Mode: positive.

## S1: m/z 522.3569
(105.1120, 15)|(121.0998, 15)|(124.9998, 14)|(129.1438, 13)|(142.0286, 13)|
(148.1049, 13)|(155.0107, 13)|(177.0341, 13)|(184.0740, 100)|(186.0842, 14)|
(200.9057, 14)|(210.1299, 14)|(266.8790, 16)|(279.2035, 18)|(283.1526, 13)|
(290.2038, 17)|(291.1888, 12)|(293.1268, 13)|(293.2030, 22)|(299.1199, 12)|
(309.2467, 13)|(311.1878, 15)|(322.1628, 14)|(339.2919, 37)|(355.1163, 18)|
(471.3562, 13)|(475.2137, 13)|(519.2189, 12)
Ion formula probably C26H53NO7P+. A better scan would help confirm this. Observed at 6.7 min.

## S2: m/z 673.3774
(135.1139, 11)|(169.0494, 9) C8H9O4+|(193.1127, 10)|(233.9604, 9)|(239.0872, 10) C10H16NaO5+|
(253.0084, 14)|(260.8755, 10)|(286.3185, 9)|(301.0387, 13)|(307.2219, 11) C17H32NaO3+|
(315.1045, 32)|(317.2075, 9) C18H30NaO3+|(335.2214, 11) C20H31O4+|(351.2825, 10)|(366.2523, 10)|
(372.1728, 10)|(376.2142, 13)|(381.2613, 50)|(382.2633, 11)|(382.2920, 11)|
(431.1435, 10)|(503.2470, 18)|(504.2539, 12)|(505.2530, 12)|(527.3181, 36) C26H48NaO9+|
(576.2072, 10)|(670.3387, 11)|(673.3766, 100) precursor
Ion formula probably C32H58NaO13+. A better scan would help confirm this. Observed at 6.9 min.
Possible structures for C32H58O13 [M+Na]+ (probability): Rha-Rha-C10-C10, CCCCCCCC(CC(=O)O)OC(=O)CC(CCCCCCC)OC1OC(C)C(O)C(O)C1OC1OC(C)C(O)C(O)C1O: 0.28; CCCCCCCC(CC(=O)O)OC(=O)CC(CCCCCCC)OC1OC(C)C(O)C(OC2OC(C)C(O)C(O)C2O)C1O: 0.05; CCCCCC(C)C(CC(=O)O)OC(=O)CC(OC1OC(C)C(O)C(O)C1OC1OC(C)C(O)C(O)C1O)C(C)CCCCC: 0.05; none of these: 0.62

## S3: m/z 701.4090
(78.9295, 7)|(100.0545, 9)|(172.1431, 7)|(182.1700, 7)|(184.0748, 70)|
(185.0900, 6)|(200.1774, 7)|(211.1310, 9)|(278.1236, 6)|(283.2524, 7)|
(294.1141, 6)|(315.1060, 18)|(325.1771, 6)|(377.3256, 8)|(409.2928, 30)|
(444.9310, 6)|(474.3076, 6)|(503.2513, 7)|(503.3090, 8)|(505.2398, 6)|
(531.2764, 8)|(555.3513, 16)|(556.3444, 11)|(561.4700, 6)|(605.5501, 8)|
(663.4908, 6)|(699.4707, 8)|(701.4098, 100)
Precursor loses C6H10O4 to 555.3513. Low-mass fragments fit 172.1431 C8H18N3O+. Candidate ion formulas, none certain: C42H52F3N4O2+ 0.35; C39H51F2N8O2+ 0.26. Observed at 7.7 min.

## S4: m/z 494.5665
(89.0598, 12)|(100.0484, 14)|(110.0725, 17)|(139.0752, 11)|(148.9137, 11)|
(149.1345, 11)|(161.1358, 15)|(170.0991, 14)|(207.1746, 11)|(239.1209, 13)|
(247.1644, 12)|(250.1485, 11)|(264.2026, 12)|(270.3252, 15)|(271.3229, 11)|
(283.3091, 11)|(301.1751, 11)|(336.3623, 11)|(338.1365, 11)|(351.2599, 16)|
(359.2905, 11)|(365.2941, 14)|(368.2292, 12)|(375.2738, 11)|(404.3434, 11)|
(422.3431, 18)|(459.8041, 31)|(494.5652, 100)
Ion formula probably C34H72N+. A better scan would help confirm this. Some main peaks are unassigned, so the spectrum may be mixed. Observed at 8.3 min.

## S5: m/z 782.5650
(61.0822, 5)|(104.1053, 4)|(146.9817, 17) C2H5NaO4P+|(160.0475, 6)|(184.0733, 100)|
(185.0459, 4)|(191.0875, 4)|(227.2049, 4)|(357.1937, 4)|(386.2744, 4)|
(419.2888, 4)|(424.4824, 4)|(453.2547, 5) C19H43NaO8P+|(455.1895, 5)|(576.5505, 5)|
(577.5201, 5)|(597.4841, 6)|(598.4988, 5)|(599.5153, 6)|(600.5237, 5)|
(606.5581, 4)|(625.4837, 5)|(683.6672, 5)|(721.4729, 8)|(723.5038, 7)|
(780.5093, 4)|(780.5580, 6)|(782.5670, 12) precursor
Ion formula probably C42H82NNaO8P+. Class: Glycerophospholipids. Observed at 8.3 min.

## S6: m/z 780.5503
(99.1140, 8)|(146.9824, 25)|(180.0696, 8)|(184.0735, 100) C5H15NO4P+|(185.0762, 8)|
(186.0809, 9)|(214.1391, 8)|(305.2039, 10)|(309.2806, 9) C20H37O2+|(321.2881, 8)|
(392.0938, 10)|(426.3354, 8)|(441.3775, 8)|(454.4881, 8)|(465.2418, 8) C25H38O6P+|
(475.3248, 8)|(510.5881, 8)|(556.5552, 8)|(574.9713, 8)|(575.4944, 11)|
(591.5515, 12) C42H71O+|(592.5705, 14)|(597.4869, 12)|(599.4962, 24)|(637.6727, 11)|
(723.4998, 23) C41H72O8P+ loss of C3H7N|(777.4297, 8)|(780.5521, 24) precursor
Likely the lipid PC 36:5 (C44H78NO8P, [M+H]+). Observed at 8.8 min.

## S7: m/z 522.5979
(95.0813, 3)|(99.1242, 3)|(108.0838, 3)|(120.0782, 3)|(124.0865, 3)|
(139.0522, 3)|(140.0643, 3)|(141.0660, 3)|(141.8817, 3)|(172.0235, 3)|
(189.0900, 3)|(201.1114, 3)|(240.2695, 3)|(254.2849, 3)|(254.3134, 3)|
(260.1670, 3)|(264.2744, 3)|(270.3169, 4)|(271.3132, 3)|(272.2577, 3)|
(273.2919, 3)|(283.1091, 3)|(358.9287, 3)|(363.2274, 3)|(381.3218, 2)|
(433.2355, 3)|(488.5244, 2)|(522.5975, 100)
Ion formula probably C36H76N+. Observed at 9.3 min.

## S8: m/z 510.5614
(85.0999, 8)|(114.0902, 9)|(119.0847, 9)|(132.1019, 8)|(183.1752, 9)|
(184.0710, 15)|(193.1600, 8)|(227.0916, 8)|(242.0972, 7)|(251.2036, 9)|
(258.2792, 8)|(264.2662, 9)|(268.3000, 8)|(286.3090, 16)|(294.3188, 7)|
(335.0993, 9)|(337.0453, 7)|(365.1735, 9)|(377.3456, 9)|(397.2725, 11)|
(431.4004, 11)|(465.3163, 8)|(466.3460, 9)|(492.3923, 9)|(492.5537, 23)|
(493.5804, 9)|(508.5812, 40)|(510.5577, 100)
Low-mass fragments fit 85.0999 C6H13+. Observed at 9.3 min.

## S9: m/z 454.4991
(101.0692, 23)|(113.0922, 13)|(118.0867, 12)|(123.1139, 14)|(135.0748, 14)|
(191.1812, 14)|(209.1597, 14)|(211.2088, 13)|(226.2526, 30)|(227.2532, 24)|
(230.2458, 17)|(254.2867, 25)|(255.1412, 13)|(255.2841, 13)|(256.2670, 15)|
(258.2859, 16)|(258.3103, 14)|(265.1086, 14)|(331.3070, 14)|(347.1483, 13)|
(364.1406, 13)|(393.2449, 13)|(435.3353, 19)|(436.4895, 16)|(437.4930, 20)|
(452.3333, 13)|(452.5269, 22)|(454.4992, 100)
Ion formula probably C30H64NO+. Some main peaks are unassigned, so the spectrum may be mixed. Observed at 9.5 min.

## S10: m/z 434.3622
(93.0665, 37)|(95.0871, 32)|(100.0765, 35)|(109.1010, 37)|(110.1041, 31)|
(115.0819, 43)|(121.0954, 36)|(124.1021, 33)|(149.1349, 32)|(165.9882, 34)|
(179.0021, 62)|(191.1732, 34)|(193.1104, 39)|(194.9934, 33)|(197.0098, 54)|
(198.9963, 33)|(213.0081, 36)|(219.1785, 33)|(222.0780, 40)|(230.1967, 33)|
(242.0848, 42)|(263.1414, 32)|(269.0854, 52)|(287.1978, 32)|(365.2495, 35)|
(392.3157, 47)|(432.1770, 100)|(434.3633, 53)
Ion formula probably C27H48NO3+. Some main peaks are unassigned, so the spectrum may be mixed. Observed at 10.0 min.

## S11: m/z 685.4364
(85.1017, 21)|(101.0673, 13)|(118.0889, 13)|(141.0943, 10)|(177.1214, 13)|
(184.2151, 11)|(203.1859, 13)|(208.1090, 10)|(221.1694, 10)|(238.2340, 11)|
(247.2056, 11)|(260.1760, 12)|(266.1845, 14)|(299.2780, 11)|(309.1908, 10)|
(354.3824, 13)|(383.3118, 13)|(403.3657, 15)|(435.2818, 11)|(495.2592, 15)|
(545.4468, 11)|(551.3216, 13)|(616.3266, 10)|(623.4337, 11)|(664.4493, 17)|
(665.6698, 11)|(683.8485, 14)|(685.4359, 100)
Ion formula probably C42H63NaO4P+. This ion alone may not settle the call. Observed at 10.4 min.

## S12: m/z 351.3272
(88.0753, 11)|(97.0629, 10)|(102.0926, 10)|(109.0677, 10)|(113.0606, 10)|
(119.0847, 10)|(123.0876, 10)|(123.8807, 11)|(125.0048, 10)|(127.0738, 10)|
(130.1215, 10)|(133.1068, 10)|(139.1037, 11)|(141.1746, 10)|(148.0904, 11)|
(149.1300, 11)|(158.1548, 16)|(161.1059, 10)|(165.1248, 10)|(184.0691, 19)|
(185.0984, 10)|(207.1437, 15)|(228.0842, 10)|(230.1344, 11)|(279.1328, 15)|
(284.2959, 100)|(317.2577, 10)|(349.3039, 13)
Low-mass fragments fit 113.0606 C6H9O2+, 88.0753 C4H10NO+. Observed at 10.4 min.

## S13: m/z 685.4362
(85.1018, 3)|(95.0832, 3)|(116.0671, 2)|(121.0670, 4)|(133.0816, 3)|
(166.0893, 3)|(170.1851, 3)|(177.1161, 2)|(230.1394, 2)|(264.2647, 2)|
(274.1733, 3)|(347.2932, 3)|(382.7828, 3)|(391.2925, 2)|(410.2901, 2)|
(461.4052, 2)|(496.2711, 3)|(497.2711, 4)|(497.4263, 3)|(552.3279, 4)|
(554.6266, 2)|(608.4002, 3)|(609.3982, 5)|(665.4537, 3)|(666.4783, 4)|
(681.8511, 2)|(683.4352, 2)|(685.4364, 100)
The ion is C42H63NaO4P+. This ion alone may not settle the call. Observed at 10.5 min.

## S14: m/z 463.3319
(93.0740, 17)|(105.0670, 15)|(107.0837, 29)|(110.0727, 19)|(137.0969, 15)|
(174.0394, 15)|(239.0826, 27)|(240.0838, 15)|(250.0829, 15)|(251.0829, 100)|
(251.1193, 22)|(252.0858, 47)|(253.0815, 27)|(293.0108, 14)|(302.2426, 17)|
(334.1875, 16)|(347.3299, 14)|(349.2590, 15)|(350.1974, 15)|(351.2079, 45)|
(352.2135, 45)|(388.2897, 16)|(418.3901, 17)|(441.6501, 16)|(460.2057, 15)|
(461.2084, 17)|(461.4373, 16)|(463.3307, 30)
Ion formula probably C30H43N2O2+. Some main peaks are unassigned, so the spectrum may be mixed. Observed at 11.6 min.

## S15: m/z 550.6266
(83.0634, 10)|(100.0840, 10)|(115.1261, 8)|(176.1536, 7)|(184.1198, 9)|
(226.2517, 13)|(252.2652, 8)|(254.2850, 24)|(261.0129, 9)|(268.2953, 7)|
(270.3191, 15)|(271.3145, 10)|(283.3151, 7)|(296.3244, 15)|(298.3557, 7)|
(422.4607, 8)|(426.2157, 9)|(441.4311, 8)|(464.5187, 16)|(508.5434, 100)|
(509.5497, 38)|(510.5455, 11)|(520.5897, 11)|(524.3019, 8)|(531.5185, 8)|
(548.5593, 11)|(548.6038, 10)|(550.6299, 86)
Ion formula probably C38H80N+. A better scan would help confirm this. Some main peaks are unassigned, so the spectrum may be mixed. Observed at 12.2 min.

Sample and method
Source: Pseudomonas aeruginosa
Instrument: maXis
Strain: PACF08
Treatment: no bicarbonate (control)
Dataset: Bicarbonate and Pseudomonas 3D
Keywords: 3D Microbial culture
Accession: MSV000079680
